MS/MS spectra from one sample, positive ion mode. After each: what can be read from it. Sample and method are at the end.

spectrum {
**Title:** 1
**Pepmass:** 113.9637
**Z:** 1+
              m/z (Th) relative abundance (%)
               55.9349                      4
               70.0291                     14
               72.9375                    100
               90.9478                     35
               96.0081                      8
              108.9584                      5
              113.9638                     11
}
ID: Reads as iron adduct ion (FeC2H4NO+). Confidence 0.97. RT 0.4 min.

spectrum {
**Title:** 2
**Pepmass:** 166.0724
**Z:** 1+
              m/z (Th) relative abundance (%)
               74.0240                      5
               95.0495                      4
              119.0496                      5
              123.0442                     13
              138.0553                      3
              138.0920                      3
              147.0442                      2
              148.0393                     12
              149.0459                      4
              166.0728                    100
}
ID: Best ion formula, uncertain: C6H8N5O+. This spectrum alone may not be enough to confirm it. RT 0.4 min.

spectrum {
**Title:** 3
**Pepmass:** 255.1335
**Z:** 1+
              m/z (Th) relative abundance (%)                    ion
               55.0546                      5                C4H7+
               70.0655                      6               C4H8N+
               87.0442                      9              C4H7O2+
              101.0602                      6              C5H9O2+
              110.0595                      5              C6H8NO+
              155.0818                      7           C7H11N2O2+
              169.0977                     24 C8H13N2O2+ (C4H6O2 lost)
              182.0396                     10
              237.1249                      6
              255.1345                    100 C12H19N2O4+ (precursor)
}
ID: Composition C12H19N2O4+; not identified further. A better scan would help confirm this. Confidence 0.96. RT 0.5 min.

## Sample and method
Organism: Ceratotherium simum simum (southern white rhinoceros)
Acquired on: Q Exactive
Preparation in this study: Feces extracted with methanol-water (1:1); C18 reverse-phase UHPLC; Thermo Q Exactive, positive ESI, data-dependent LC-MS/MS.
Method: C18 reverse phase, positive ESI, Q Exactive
Material: feces
Extract: methanol-water (1:1)
Sex: female
Latitude and longitude as deposited: 32.88 N, 117.23 W
Health: healthy
Setting: zoo
Dataset: SD Zoo - Rhino fecal samples 2019
Repository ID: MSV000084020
